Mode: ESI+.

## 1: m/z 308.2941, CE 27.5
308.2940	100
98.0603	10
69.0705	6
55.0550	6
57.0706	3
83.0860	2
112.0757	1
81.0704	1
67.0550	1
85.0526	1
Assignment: C20H38NO+; most likely C20H37NO as [M+H]+. No structure assigned.
Fragment ions: 55.0550: C4H7+; 57.0706: C4H9+; 67.0550: C5H7+; 69.0705: C5H9+; 81.0704: C6H9+; 83.0860: C6H11+; 98.0603: C5H8NO+; 112.0757: C6H10NO+; 308.2940: C20H38NO+ precursor
Chance of each structure for C20H37NO [M+H]+: 2-[(E)-heptadec-9-enyl]-4,5-dihydro-1,3-oxazole, CCCCCCCC=CCCCCCCCCC1=NCCO1: 0.26; something else: 0.74

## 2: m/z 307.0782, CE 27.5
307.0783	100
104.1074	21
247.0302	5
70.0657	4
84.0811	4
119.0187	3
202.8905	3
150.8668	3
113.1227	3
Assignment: By mass alone: 104.1074 C5H14NO+, 84.0811 C5H10N+, 70.0657 C4H8N+.

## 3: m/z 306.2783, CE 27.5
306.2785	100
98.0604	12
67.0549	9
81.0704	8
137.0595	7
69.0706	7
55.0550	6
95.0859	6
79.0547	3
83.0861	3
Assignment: C20H36NO+; most likely C20H35NO as [M+H]+. No structure assigned.
Fragment ions: 55.0550: C4H7+; 67.0549: C5H7+; 69.0706: C5H9+; 79.0547: C6H7+; 81.0704: C6H9+; 83.0861: C6H11+; 95.0859: C7H11+; 98.0604: C5H8NO+; 306.2785: C20H36NO+ precursor
Chance of each structure for C20H35NO [M+H]+: 2-[(8Z,11Z)-heptadeca-8,11-dienyl]-4,5-dihydro-1,3-oxazole, CCCCCC=CCC=CCCCCCCCC1=NCCO1: 0.49; something else: 0.51

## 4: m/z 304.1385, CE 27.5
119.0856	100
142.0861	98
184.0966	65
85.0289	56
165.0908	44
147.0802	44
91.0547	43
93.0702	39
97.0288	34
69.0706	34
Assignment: Tentative composition C13H22NO7+.
Fragment ions: 69.0706: C5H9+; 85.0289: C4H5O2+; 91.0547: C7H7+; 93.0702: C7H9+; 97.0288: C5H5O2+; 119.0856: C9H11+; 142.0861: C7H12NO2+; 147.0802: C10H11O+; 165.0908: C10H13O2+; 184.0966: C9H14NO3+

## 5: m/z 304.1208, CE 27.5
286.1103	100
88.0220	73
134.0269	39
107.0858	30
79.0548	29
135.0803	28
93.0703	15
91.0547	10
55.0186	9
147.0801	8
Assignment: C13H22NO5S+; most likely C13H21NO5S as [M+H]+. No structure assigned.
Fragment ions: 55.0186: C3H3O+; 79.0548: C6H7+; 88.0220: C3H6NS+; 91.0547: C7H7+; 93.0703: C7H9+; 107.0858: C8H11+; 134.0269: C4H8NO2S+; 135.0803: C9H11O+; 147.0801: C10H11O+; 286.1103: C13H20NO4S+

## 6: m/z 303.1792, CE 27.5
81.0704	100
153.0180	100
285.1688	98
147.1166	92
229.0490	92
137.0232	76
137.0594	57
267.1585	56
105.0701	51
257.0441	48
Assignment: C15H27O6+; most likely C15H26O6 as [M+H]+. No structure assigned.
Fragment ions: 81.0704: C6H9+; 105.0701: C8H9+; 137.0232: C7H5O3+; 137.0594: C8H9O2+; 147.1166: C11H15+; 153.0180: C7H5O4+; 267.1585: C15H23O4+

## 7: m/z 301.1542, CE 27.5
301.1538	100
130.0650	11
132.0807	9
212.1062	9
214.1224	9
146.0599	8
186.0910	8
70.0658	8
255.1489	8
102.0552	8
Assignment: C17H21N2O3+; most likely C17H20N2O3 as [M+H]+. No structure assigned.
Fragment ions: 70.0658: C4H8N+; 102.0552: C4H8NO2+; 130.0650: C9H8N+; 132.0807: C9H10N+; 146.0599: C9H8NO+; 186.0910: C12H12NO+; 214.1224: C14H16NO+; 255.1489: C16H19N2O+; 301.1538: C17H21N2O3+ precursor

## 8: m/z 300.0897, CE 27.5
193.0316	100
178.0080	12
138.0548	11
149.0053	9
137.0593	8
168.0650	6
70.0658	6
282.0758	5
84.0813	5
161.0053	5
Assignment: C13H18NO5S+; most likely C13H17NO5S as [M+H]+. No structure assigned.
Fragment ions: 70.0658: C4H8N+; 84.0813: C5H10N+; 137.0593: C8H9O2+; 138.0548: C7H8NO2+; 149.0053: C8H5OS+; 161.0053: C9H5OS+; 168.0650: C8H10NO3+; 178.0080: C9H6O2S+•; 193.0316: C10H9O2S+

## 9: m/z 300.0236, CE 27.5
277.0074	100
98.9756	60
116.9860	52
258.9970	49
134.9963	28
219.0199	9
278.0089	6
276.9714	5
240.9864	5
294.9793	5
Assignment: Reads as calcium adduct ion (CaC6H14NO10+).

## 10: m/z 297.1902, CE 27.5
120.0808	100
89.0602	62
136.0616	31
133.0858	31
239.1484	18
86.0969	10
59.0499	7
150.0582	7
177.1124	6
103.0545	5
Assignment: By mass alone: 133.0858 C6H13O3+, 120.0808 C8H10N+, 89.0602 C4H9O2+, 86.0969 C5H12N+.

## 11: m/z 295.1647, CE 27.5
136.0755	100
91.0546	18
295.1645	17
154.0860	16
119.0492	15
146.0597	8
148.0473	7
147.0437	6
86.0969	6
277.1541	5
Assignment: [M+H]+ of C15H22N2O4; probably H-Tyr-Leu-OH, CC(C)CC(NC(=O)C(N)Cc1ccc(O)cc1)C(=O)O or a near isomer. Class: Carboxylic acids and derivatives.
Fragment ions: 86.0969: C5H12N+; 91.0546: C7H7+; 119.0492: C8H7O+; 136.0755: C8H10NO+; 146.0597: C9H8NO+; 147.0437: C9H7O2+; 154.0860: C8H12NO2+; 277.1541: C15H21N2O3+; 295.1645: C15H23N2O4+ precursor
Chance of each structure for C15H22N2O4 [M+H]+: H-Tyr-Leu-OH, CC(C)CC(NC(=O)C(N)Cc1ccc(O)cc1)C(=O)O: 0.37; H-Tyr-Ile-OH, CCC(C)C(NC(=O)C(N)Cc1ccc(O)cc1)C(=O)O: 0.09; something else: 0.54

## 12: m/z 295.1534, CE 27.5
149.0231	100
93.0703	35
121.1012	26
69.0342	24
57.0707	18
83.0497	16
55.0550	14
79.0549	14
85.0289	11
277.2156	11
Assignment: C16H23O5+; most likely C16H22O5 as [M+H]+. No structure assigned.
Fragment ions: 55.0550: C4H7+; 57.0707: C4H9+; 69.0342: C4H5O+; 79.0549: C6H7+; 83.0497: C5H7O+; 85.0289: C4H5O2+; 93.0703: C7H9+; 121.1012: C9H13+; 149.0231: C8H5O3+

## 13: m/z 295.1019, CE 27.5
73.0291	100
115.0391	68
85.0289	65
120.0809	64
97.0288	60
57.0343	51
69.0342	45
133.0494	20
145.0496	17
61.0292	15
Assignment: Precursor loses C6H10O5 to 133.0494, C6H12O6 to 115.0391. By mass alone: 115.0391 C5H7O3+, 97.0288 C5H5O2+, 85.0289 C4H5O2+, 73.0291 C3H5O2+, 69.0342 C4H5O+.

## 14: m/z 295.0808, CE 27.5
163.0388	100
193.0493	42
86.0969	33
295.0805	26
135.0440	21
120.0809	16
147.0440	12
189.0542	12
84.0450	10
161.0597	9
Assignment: Precursor loses C5H8O4 to 163.0388. By mass alone: 120.0809 C8H10N+, 86.0969 C5H12N+, 84.0450 C4H6NO+.

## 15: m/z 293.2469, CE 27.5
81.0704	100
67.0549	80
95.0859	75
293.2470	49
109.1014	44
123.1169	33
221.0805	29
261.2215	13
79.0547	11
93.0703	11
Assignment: Tentatively the lipid FA 18:3 methyl ester (C19H32O2, [M+H]+).
Fragment ions: 67.0549: C5H7+; 79.0547: C6H7+; 81.0704: C6H9+; 93.0703: C7H9+; 95.0859: C7H11+; 109.1014: C8H13+; 123.1169: C9H15+; 261.2215: C18H29O+; 293.2470: C19H33O2+ precursor

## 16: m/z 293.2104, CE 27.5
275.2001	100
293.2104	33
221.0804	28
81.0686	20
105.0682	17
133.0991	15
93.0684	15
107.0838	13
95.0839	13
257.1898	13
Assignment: Precursor loses H2O to 275.2001, 2 H2O to 257.1898. Ranked ion formulas (unconfirmed): C18H29O3+ (score 0.75, explains 26%). Assuming C18H29O3+: peaks explained: 275.2001 C18H27O2+, 257.1898 C18H25O+.

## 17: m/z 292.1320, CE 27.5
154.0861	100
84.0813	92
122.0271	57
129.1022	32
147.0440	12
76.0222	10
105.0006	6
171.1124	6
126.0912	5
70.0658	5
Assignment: Tentative composition C11H22N3O4S+. Class: Carboxylic acids and derivatives.
Fragment ions: 70.0658: C4H8N+; 76.0222: C2H6NS+; 84.0813: C5H10N+; 105.0006: C3H5O2S+; 122.0271: C3H8NO2S+; 126.0912: C7H12NO+; 129.1022: C6H13N2O+; 147.0440: C9H7O2+; 154.0861: C8H12NO2+; 171.1124: C8H15N2O2+

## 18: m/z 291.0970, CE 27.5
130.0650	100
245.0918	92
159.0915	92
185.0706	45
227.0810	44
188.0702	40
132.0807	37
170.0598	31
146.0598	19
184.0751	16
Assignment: Tentatively Malonyltryptophan, O=C(O)CC(=O)NC(Cc1c[nH]c2ccccc12)C(=O)O (C14H14N2O5, [M+H]+). Class: Carboxylic acids and derivatives.
Fragment ions: 130.0650: C9H8N+; 132.0807: C9H10N+; 146.0598: C9H8NO+; 159.0915: C10H11N2+; 170.0598: C11H8NO+; 184.0751: C12H10NO+; 185.0706: C11H9N2O+; 188.0702: C11H10NO2+; 227.0810: C13H11N2O2+; 245.0918: C13H13N2O3+
Chance of each structure for C14H14N2O5 [M+H]+: Malonyltryptophan, O=C(O)CC(=O)NC(Cc1c[nH]c2ccccc12)C(=O)O: 0.68; something else: 0.32

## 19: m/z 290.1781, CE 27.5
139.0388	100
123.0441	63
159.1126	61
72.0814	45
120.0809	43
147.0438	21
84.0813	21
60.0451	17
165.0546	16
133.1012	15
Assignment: By mass alone: 84.0813 C5H10N+, 72.0814 C4H10N+.

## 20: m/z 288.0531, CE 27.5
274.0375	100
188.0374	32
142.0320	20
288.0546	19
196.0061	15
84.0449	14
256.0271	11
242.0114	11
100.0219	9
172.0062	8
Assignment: Tentative composition C11H14NO6S+.
Fragment ions: 84.0449: C4H6NO+; 100.0219: C4H6NS+; 142.0320: C6H8NOS+; 172.0062: C6H6NO3S+; 188.0374: C7H10NO3S+; 196.0061: C8H6NO3S+; 242.0114: C9H8NO5S+; 256.0271: C10H10NO5S+; 274.0375: C10H12NO6S+; 288.0546: C11H14NO6S+ precursor

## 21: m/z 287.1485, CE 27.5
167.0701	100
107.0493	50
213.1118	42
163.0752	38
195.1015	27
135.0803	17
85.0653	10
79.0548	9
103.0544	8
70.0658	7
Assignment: Tentatively COc1cc(CCCO)cc(OC)c1OC(CO)CO (C14H22O6, [M+H]+).
Fragment ions: 79.0548: C6H7+; 85.0653: C5H9O+; 103.0544: C8H7+; 107.0493: C7H7O+; 135.0803: C9H11O+; 167.0701: C9H11O3+; 195.1015: C11H15O3+; 213.1118: C11H17O4+
Chance of each structure for C14H22O6 [M+H]+: COc1cc(CCCO)cc(OC)c1OC(CO)CO: 0.64; something else: 0.36

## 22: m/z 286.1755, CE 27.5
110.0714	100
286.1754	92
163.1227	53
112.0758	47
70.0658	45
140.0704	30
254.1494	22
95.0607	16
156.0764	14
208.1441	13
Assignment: C13H24N3O4+; most likely C13H23N3O4 as [M+H]+. No structure assigned. Class: Carboxylic acids and derivatives.
Fragment ions: 70.0658: C4H8N+; 95.0607: C5H7N2+; 110.0714: C5H8N3+; 112.0758: C6H10NO+; 140.0704: C7H10NO2+; 156.0764: C6H10N3O2+; 163.1227: C10H15N2+; 208.1441: C11H18N3O+; 254.1494: C12H20N3O3+; 286.1754: C13H24N3O4+ precursor

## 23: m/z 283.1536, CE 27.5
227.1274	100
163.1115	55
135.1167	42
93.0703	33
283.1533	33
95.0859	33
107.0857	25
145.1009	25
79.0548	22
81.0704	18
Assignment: C15H23O5+; most likely C15H22O5 as [M+H]+. No structure assigned.
Fragment ions: 79.0548: C6H7+; 81.0704: C6H9+; 93.0703: C7H9+; 95.0859: C7H11+; 107.0857: C8H11+; 135.1167: C10H15+; 145.1009: C11H13+; 163.1115: C11H15O+; 227.1274: C12H19O4+; 283.1533: C15H23O5+ precursor

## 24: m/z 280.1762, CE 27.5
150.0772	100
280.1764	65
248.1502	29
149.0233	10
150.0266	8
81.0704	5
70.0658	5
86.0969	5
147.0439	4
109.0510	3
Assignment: Tentative composition C13H22N5O2+.
Fragment ions: 70.0658: C4H8N+; 81.0704: C6H9+; 86.0969: C5H12N+; 150.0772: C6H8N5+; 248.1502: C12H18N5O+; 280.1764: C13H22N5O2+ precursor

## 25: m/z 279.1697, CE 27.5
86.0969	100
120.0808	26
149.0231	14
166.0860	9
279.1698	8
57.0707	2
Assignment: Tentatively H-Leu-Phe-OH, CC(C)CC(N)C(=O)NC(Cc1ccccc1)C(=O)O or a related isomer (C15H22N2O3, [M+H]+).
Fragment ions: 86.0969: C5H12N+; 120.0808: C8H10N+; 149.0231: C8H5O3+; 166.0860: C9H12NO2+; 279.1698: C15H23N2O3+ precursor
Chance of each structure for C15H22N2O3 [M+H]+: H-Leu-Phe-OH, CC(C)CC(N)C(=O)NC(Cc1ccccc1)C(=O)O: 0.52; H-Ile-Phe, CCC(C)C(N)C(=O)NC(Cc1ccccc1)C(=O)O: 0.06; something else: 0.42

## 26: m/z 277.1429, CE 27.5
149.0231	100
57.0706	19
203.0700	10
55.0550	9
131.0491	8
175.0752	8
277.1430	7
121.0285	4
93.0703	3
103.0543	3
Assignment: C16H21O4+; most likely C16H20O4 as [M+H]+. No structure assigned.
Fragment ions: 55.0550: C4H7+; 57.0706: C4H9+; 131.0491: C9H7O+; 149.0231: C8H5O3+; 175.0752: C11H11O2+; 203.0700: C12H11O3+; 277.1430: C16H21O4+ precursor
Chance of each structure for C16H20O4 [M+H]+: Phthalic acid, isobutyl 2-methylallyl ester, C=C(C)COC(=O)c1ccccc1C(=O)OCC(C)C: 0.09; C=C(C)COC(=O)c1ccccc1C(=O)OCCCC (in silico): 0.04; something else: 0.87

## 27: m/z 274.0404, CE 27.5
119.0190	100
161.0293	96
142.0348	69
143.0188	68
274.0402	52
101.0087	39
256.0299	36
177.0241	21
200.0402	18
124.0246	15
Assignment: Precursor loses H2O to 256.0299, C2H2O3 to 200.0402.

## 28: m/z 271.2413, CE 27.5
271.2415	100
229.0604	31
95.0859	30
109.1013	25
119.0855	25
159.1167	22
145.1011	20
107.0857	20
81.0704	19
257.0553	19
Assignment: Ion formula C20H31+; adduct and structure open.
Fragment ions: 81.0704: C6H9+; 95.0859: C7H11+; 107.0857: C8H11+; 109.1013: C8H13+; 119.0855: C9H11+; 145.1011: C11H13+; 159.1167: C12H15+; 271.2415: C20H31+ precursor

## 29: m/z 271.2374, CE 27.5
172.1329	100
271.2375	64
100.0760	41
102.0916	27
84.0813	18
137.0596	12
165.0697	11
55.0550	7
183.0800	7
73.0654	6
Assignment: Tentative composition C15H31N2O2+. The call may need more than this one scan.
Fragment ions: 55.0550: C4H7+; 73.0654: C4H9O+; 84.0813: C5H10N+; 100.0760: C5H10NO+; 102.0916: C5H12NO+; 137.0596: C8H9O2+; 172.1329: C9H18NO2+; 271.2375: C15H31N2O2+ precursor

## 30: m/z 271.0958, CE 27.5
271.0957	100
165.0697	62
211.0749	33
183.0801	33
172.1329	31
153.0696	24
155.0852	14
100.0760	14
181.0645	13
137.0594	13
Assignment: Precursor loses C2H4O2 to 211.0749. By mass alone: 155.0852 C12H11+, 100.0760 C5H10NO+.

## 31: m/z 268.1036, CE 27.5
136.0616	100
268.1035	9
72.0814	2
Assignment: [M+H]+ of C10H13N5O4, probably Adenosine, Nc1ncnc2c1ncn2C1OC(CO)C(O)C1O. Class: Purine nucleosides.
Fragment ions: 136.0616: C5H6N5+ protonated adenine; 268.1035: C10H14N5O4+ precursor
Chance of each structure for C10H13N5O4 [M+H]+: Adenosine, Nc1ncnc2c1ncn2C1OC(CO)C(O)C1O: 0.79; something else: 0.21

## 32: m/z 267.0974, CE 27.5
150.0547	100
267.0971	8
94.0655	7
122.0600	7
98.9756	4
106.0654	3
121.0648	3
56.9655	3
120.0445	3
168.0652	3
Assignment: C12H15N2O5+; most likely C12H14N2O5 as [M+H]+. No structure assigned.
Fragment ions: 94.0655: C6H8N+; 122.0600: C7H8NO+; 150.0547: C8H8NO2+; 267.0971: C12H15N2O5+ precursor

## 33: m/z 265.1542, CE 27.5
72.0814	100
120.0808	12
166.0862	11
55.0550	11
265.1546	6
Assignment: [M+H]+ of C14H20N2O3; probably Valylphenylalanine, CC(C)C(N)C(=O)NC(Cc1ccccc1)C(=O)O or a near isomer.
Fragment ions: 55.0550: C4H7+; 72.0814: C4H10N+; 120.0808: C8H10N+; 166.0862: C9H12NO2+; 265.1546: C14H21N2O3+ precursor
Chance of each structure for C14H20N2O3 [M+H]+: Valylphenylalanine, CC(C)C(N)C(=O)NC(Cc1ccccc1)C(=O)O: 0.77; something else: 0.23

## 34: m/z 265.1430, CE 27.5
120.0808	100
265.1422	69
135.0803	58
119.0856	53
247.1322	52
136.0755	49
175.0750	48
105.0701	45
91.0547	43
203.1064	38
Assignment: Precursor loses H2O to 247.1322, C6H10O4 to 119.0856. By mass alone: 135.0803 C9H11O+, 120.0808 C8H10N+, 119.0856 C9H11+, 105.0701 C8H9+, 91.0547 C7H7+.

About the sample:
Species named by the depositors: Pithecellobium dulce
Acquired on: Q Exactive
Study: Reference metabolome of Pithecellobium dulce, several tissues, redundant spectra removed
